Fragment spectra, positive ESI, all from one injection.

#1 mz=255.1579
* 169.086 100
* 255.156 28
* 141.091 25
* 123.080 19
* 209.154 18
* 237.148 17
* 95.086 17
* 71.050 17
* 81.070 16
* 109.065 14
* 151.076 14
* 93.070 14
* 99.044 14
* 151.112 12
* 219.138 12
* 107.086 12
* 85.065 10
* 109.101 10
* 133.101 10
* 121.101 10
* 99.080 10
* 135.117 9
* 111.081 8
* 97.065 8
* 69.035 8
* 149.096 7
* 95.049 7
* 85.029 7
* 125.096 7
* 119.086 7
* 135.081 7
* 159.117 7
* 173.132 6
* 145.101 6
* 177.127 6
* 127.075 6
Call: C14H23O4+; most likely C14H22O4 as [M+H]+. No structure assigned. Confidence 0.87. It comes off at 3.2 min.
Fragment ions: 81.070 C6H9+; 85.029 C4H5O2+; 85.065 C5H9O+; 93.070 C7H9+; 95.049 C6H7O+; 95.086 C7H11+; 97.065 C6H9O+; 99.044 C5H7O2+; 99.080 C6H11O+; 107.086 C8H11+; 109.065 C7H9O+; 109.101 C8H13+; 111.081 C7H11O+; 119.086 C9H11+; 127.075 C7H11O2+; 135.117 C10H15+; 141.091 C8H13O2+; 145.101 C11H13+; 151.076 C9H11O2+; 159.117 C12H15+ loss of C2H8O4; 169.086 C9H13O3+ loss of C5H10O; 173.132 C13H17+ loss of CH6O4; 177.127 C12H17O+ loss of C2H6O3; 209.154 C13H21O2+ loss of CH2O2; 219.138 C14H19O2+ loss of 2 H2O; 237.148 C14H21O3+ loss of H2O; 255.156 C14H23O4+ precursor

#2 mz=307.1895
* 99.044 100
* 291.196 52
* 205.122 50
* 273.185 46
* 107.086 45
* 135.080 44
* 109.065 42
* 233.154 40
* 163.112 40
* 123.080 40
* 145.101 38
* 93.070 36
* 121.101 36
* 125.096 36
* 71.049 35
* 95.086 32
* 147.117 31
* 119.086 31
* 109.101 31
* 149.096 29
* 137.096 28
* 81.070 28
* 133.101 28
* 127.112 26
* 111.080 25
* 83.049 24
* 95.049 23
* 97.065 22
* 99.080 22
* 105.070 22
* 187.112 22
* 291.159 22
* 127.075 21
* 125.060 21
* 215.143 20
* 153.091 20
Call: The ion is C18H27O4+. This scan alone may not settle the call. Confidence 0.90. It comes off at 3.2 min.
Fragment ions: 71.049 C4H7O+; 81.070 C6H9+; 83.049 C5H7O+; 93.070 C7H9+; 95.049 C6H7O+; 95.086 C7H11+; 97.065 C6H9O+; 99.044 C5H7O2+; 99.080 C6H11O+; 105.070 C8H9+; 107.086 C8H11+; 109.065 C7H9O+; 109.101 C8H13+; 111.080 C7H11O+; 119.086 C9H11+; 125.060 C7H9O2+; 127.075 C7H11O2+; 127.112 C8H15O+; 137.096 C9H13O+; 145.101 C11H13+; 147.117 C11H15+; 163.112 C11H15O+; 187.112 C13H15O+; 205.122 C13H17O2+; 215.143 C15H19O+ loss of C3H8O3; 233.154 C15H21O2+ loss of C3H6O2; 291.159 C17H23O4+ loss of CH4

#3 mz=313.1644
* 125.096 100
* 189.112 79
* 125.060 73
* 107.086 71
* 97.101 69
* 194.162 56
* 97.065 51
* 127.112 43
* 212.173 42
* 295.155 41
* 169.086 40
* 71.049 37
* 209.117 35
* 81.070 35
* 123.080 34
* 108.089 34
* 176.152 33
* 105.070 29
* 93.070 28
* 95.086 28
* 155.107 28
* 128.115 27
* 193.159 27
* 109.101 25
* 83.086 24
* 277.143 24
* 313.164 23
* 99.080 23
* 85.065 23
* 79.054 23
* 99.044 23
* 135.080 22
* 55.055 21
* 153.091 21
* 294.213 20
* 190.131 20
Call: Best ion formula, uncertain: C16H25O6+. Confidence 0.56. It comes off at 3.3 min.
Fragment ions: 55.055 C4H7+; 71.049 C4H7O+; 79.054 C6H7+; 81.070 C6H9+; 83.086 C6H11+; 85.065 C5H9O+; 93.070 C7H9+; 95.086 C7H11+; 97.065 C6H9O+; 97.101 C7H13+; 99.044 C5H7O2+; 99.080 C6H11O+; 105.070 C8H9+; 107.086 C8H11+; 109.101 C8H13+; 125.060 C7H9O2+; 127.112 C8H15O+; 155.107 C9H15O2+; 169.086 C9H13O3+; 189.112 C9H17O4+; 193.159 C13H21O+; 209.117 C12H17O3+; 277.143 C16H21O4+ loss of 2 H2O; 295.155 C16H23O5+ loss of H2O; 313.164 C16H25O6+ precursor

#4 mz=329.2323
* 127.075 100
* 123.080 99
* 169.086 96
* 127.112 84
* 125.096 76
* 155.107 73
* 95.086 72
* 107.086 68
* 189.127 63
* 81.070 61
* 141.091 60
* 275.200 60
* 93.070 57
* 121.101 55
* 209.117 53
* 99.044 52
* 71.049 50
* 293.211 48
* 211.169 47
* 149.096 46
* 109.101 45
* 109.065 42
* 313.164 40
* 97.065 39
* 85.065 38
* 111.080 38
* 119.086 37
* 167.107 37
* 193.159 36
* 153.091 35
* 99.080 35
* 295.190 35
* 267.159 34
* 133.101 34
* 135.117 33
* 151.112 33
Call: C18H33O5+; most likely C18H32O5 as [M+H]+. No structure assigned. Confidence 0.83. It comes off at 3.3 min.
Fragment ions: 71.049 C4H7O+; 81.070 C6H9+; 85.065 C5H9O+; 93.070 C7H9+; 95.086 C7H11+; 97.065 C6H9O+; 99.044 C5H7O2+; 99.080 C6H11O+; 107.086 C8H11+; 109.065 C7H9O+; 109.101 C8H13+; 111.080 C7H11O+; 119.086 C9H11+; 127.075 C7H11O2+; 127.112 C8H15O+; 135.117 C10H15+; 141.091 C8H13O2+; 155.107 C9H15O2+; 167.107 C10H15O2+; 169.086 C9H13O3+; 193.159 C13H21O+; 211.169 C13H23O2+; 267.159 C15H23O4+ loss of C3H10O; 275.200 C18H27O2+ loss of 3 H2O; 293.211 C18H29O3+ loss of 2 H2O; 295.190 C17H27O4+ loss of CH6O

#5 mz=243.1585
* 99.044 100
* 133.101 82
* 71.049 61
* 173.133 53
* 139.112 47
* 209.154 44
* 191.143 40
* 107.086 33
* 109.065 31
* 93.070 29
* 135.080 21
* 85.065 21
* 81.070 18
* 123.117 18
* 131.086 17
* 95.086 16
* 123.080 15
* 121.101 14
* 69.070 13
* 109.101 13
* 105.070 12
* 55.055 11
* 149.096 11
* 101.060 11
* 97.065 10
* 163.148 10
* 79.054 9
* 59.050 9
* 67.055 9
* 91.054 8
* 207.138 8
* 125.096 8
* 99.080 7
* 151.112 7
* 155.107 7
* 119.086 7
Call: C13H23O4+; most likely C13H22O4 as [M+H]+. No structure assigned. Confidence 0.89. It comes off at 3.3 min.
Fragment ions: 55.055 C4H7+; 59.050 C3H7O+; 67.055 C5H7+; 69.070 C5H9+; 71.049 C4H7O+; 79.054 C6H7+; 81.070 C6H9+; 85.065 C5H9O+; 91.054 C7H7+; 93.070 C7H9+; 95.086 C7H11+; 97.065 C6H9O+; 99.044 C5H7O2+; 99.080 C6H11O+; 101.060 C5H9O2+; 105.070 C8H9+; 107.086 C8H11+; 109.065 C7H9O+; 109.101 C8H13+; 119.086 C9H11+; 123.117 C9H15+; 131.086 C10H11+; 139.112 C9H15O+; 155.107 C9H15O2+ loss of C4H8O2; 163.148 C12H19+ loss of CH4O4; 207.138 C13H19O2+ loss of 2 H2O

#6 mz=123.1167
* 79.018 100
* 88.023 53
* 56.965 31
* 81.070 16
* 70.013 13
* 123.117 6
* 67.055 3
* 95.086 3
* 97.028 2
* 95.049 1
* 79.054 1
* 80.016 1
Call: Best ion formula, uncertain: C9H15+. Some main peaks are unassigned, so the spectrum may be mixed. It comes off at 3.2 min.

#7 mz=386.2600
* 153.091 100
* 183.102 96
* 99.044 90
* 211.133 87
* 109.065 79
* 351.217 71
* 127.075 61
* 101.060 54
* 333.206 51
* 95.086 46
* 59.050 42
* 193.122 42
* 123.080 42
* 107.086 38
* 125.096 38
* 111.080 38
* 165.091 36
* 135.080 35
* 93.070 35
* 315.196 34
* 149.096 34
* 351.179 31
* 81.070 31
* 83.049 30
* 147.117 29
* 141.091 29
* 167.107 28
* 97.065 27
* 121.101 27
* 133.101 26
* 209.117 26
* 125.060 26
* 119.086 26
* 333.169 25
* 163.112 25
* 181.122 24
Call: By mass alone: 163.112 C11H15O+, 147.117 C11H15+, 141.091 C8H13O2+, 119.086 C9H11+, 107.086 C8H11+, 95.086 C7H11+, 93.070 C7H9+, 83.049 C5H7O+, 81.070 C6H9+, 59.050 C3H7O+. It comes off at 3.2 min.

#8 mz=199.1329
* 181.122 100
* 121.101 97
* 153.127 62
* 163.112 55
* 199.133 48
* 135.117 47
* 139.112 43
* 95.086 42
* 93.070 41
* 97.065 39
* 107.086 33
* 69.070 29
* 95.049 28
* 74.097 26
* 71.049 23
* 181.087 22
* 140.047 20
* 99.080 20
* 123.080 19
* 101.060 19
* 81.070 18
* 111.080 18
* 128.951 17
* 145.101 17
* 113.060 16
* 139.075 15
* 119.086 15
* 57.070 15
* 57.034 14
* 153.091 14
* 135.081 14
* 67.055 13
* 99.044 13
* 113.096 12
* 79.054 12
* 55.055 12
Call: C11H19O3+; most likely C11H18O3 as [M+H]+. No structure assigned. Confidence 0.84. It comes off at 3.2 min.
Fragment ions: 55.055 C4H7+; 57.034 C3H5O+; 57.070 C4H9+; 67.055 C5H7+; 69.070 C5H9+; 71.049 C4H7O+; 79.054 C6H7+; 81.070 C6H9+; 93.070 C7H9+; 95.049 C6H7O+; 95.086 C7H11+; 97.065 C6H9O+; 99.044 C5H7O2+; 99.080 C6H11O+; 101.060 C5H9O2+ loss of C6H10O; 107.086 C8H11+ loss of C3H8O3; 111.080 C7H11O+ loss of C4H8O2; 113.060 C6H9O2+ loss of C5H10O; 113.096 C7H13O+ loss of C4H6O2; 119.086 C9H11+ loss of C2H8O3; 135.117 C10H15+ loss of CH2O2 + H2O; 139.075 C8H11O2+ loss of C3H8O; 139.112 C9H15O+ loss of C2H4O2; 145.101 C11H13+ loss of 3 H2O; 153.127 C10H17O+ loss of CH2O2; 163.112 C11H15O+ loss of 2 H2O; 181.122 C11H17O2+ loss of H2O; 199.133 C11H19O3+ precursor

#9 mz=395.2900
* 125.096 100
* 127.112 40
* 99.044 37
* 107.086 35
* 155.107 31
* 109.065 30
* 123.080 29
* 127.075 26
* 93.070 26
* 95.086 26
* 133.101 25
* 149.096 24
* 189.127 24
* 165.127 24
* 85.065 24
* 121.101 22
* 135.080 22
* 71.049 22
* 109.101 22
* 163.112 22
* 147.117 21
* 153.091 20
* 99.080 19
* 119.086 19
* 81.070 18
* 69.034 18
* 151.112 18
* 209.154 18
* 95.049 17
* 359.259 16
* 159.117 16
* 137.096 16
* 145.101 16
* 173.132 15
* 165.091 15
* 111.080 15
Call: C22H39N2O4+; most likely C22H38N2O4 as [M+H]+. No structure assigned. This scan alone may not settle the call. Confidence 0.71. It comes off at 3.1 min.
Fragment ions: 69.034 C4H5O+; 71.049 C4H7O+; 81.070 C6H9+; 85.065 C5H9O+; 93.070 C7H9+; 95.049 C6H7O+; 95.086 C7H11+; 99.044 C5H7O2+; 99.080 C6H11O+; 107.086 C8H11+; 109.065 C7H9O+; 109.101 C8H13+; 111.080 C7H11O+; 119.086 C9H11+; 127.075 C7H11O2+; 127.112 C8H15O+; 137.096 C9H13O+; 145.101 C11H13+; 147.117 C11H15+; 155.107 C9H15O2+; 159.117 C12H15+; 163.112 C11H15O+; 165.091 C10H13O2+; 165.127 C11H17O+; 173.132 C13H17+; 189.127 C13H17O+; 209.154 C13H21O2+

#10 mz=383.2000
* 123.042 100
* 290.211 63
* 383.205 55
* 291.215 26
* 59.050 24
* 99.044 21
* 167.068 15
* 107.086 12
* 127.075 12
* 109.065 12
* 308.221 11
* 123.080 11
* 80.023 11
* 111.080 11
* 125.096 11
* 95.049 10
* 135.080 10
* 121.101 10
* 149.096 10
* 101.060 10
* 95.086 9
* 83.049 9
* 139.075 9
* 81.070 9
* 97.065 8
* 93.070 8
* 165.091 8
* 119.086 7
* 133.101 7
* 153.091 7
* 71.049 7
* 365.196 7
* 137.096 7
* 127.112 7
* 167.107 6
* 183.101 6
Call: By mass alone: 127.112 C8H15O+, 119.086 C9H11+, 107.086 C8H11+, 101.060 C5H9O2+, 95.086 C7H11+, 93.070 C7H9+, 83.049 C5H7O+, 81.070 C6H9+, 80.023 C3H2N3+, 71.049 C4H7O+, 59.050 C3H7O+. It comes off at 3.2 min.

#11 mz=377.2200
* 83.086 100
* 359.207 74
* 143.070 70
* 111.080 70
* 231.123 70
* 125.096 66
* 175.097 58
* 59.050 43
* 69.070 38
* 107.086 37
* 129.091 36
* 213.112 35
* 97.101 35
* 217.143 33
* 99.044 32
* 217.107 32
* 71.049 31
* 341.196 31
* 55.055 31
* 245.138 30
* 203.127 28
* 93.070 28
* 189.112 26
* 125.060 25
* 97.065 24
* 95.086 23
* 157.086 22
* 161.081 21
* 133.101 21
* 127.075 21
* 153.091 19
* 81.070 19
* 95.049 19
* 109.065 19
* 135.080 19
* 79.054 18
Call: By mass alone: 157.086 C8H13O3+, 127.075 C7H11O2+, 125.060 C7H9O2+, 107.086 C8H11+, 97.101 C7H13+, 97.065 C6H9O+, 95.086 C7H11+, 93.070 C7H9+, 83.086 C6H11+, 81.070 C6H9+, 79.054 C6H7+, 71.049 C4H7O+, 69.070 C5H9+, 59.050 C3H7O+, 55.055 C4H7+. Formula candidates: C19H29N4O4+, score 0.11. It comes off at 3.3 min.

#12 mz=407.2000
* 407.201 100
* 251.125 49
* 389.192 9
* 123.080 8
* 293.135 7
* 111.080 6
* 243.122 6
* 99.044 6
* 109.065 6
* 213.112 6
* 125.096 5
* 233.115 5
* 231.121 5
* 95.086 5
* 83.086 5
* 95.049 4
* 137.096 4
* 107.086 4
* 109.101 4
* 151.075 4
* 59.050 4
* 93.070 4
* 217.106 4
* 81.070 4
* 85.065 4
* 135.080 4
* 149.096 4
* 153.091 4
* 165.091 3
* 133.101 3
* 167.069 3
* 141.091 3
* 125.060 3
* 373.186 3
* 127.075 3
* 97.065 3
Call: By mass alone: 141.091 C8H13O2+, 137.096 C9H13O+, 109.101 C8H13+, 107.086 C8H11+, 95.086 C7H11+, 93.070 C7H9+, 85.065 C5H9O+, 83.086 C6H11+, 81.070 C6H9+. Formula candidates: C17H31N2O9+, score 0.19. It comes off at 3.2 min.

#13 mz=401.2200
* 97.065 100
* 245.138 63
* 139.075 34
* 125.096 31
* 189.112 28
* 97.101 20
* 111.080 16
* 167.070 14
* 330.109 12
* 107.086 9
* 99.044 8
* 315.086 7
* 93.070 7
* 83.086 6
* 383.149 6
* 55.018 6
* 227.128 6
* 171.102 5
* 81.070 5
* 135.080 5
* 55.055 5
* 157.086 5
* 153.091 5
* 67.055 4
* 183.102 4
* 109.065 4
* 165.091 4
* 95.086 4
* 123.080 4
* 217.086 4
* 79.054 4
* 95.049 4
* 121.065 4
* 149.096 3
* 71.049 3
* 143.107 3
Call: By mass alone: 107.086 C8H11+, 97.101 C7H13+, 93.070 C7H9+, 83.086 C6H11+, 81.070 C6H9+, 55.055 C4H7+, 55.018 C3H3O+. It comes off at 3.2 min.

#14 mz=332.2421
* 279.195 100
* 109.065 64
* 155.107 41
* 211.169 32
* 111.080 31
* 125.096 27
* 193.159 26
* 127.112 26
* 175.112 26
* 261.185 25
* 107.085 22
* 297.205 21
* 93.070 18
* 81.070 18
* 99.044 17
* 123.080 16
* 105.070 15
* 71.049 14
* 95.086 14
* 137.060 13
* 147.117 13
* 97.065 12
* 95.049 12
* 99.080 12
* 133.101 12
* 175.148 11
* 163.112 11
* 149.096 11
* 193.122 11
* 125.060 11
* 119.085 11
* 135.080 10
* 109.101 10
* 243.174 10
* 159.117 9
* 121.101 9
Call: C17H34NO5+; most likely C17H30O5 as [M+NH4]+. No structure assigned. Confidence 0.76. It comes off at 3.2 min.
Fragment ions: 71.049 C4H7O+; 81.070 C6H9+; 93.070 C7H9+; 95.049 C6H7O+; 95.086 C7H11+; 97.065 C6H9O+; 99.044 C5H7O2+; 99.080 C6H11O+; 105.070 C8H9+; 107.085 C8H11+; 109.065 C7H9O+; 109.101 C8H13+; 111.080 C7H11O+; 119.085 C9H11+; 125.060 C7H9O2+; 127.112 C8H15O+; 137.060 C8H9O2+; 147.117 C11H15+; 155.107 C9H15O2+; 159.117 C12H15+; 163.112 C11H15O+; 175.112 C12H15O+; 175.148 C13H19+; 211.169 C13H23O2+; 243.174 C17H23O+ loss of H11NO4; 261.185 C17H25O2+ loss of H9NO3; 279.195 C17H27O3+ loss of 2 H2O + NH3; 297.205 C17H29O4+ loss of H2O + NH3

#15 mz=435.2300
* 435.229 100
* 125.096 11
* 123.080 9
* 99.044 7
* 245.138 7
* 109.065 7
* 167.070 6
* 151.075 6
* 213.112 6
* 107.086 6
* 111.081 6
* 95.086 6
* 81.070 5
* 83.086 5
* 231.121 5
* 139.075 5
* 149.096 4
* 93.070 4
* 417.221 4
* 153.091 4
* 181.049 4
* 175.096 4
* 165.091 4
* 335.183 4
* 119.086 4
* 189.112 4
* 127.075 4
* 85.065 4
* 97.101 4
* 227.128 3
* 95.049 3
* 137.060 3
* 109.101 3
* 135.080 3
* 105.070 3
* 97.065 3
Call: Neutral losses: H2O to 417.221. By mass alone: 119.086 C9H11+, 111.081 C7H11O+, 109.101 C8H13+, 109.065 C7H9O+, 107.086 C8H11+, 105.070 C8H9+, 97.101 C7H13+, 95.086 C7H11+, 95.049 C6H7O+, 93.070 C7H9+, 85.065 C5H9O+, 83.086 C6H11+, 81.070 C6H9+. Formula candidates: C24H36O5P+, score 0.41; C23H35N2O4S+, score 0.22. It comes off at 3.2 min.

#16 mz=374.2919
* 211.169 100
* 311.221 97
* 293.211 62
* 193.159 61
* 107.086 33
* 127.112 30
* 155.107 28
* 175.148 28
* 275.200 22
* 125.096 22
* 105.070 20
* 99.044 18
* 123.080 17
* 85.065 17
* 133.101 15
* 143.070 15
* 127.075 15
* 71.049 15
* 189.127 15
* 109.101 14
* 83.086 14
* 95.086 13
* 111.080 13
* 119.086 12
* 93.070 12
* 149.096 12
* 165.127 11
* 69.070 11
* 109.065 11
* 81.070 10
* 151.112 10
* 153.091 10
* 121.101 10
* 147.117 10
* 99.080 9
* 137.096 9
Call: By mass alone: 147.117 C11H15+, 143.070 C7H11O3+, 137.096 C9H13O+, 119.086 C9H11+, 109.101 C8H13+, 107.086 C8H11+, 105.070 C8H9+, 95.086 C7H11+, 93.070 C7H9+, 85.065 C5H9O+, 83.086 C6H11+, 81.070 C6H9+, 71.049 C4H7O+, 69.070 C5H9+. Formula candidates: C20H40NO5+, score 0.43. It comes off at 3.3 min.

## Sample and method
Source: Homo sapiens
Mass spectrometer: Q Exactive
Extract: ethanol-water (9:1)
Method: C18 positive ESI, Q Exactive
Material: oral cavity
Clinical group: healthy
Study: Amerindians UrbanizationGradient
Repository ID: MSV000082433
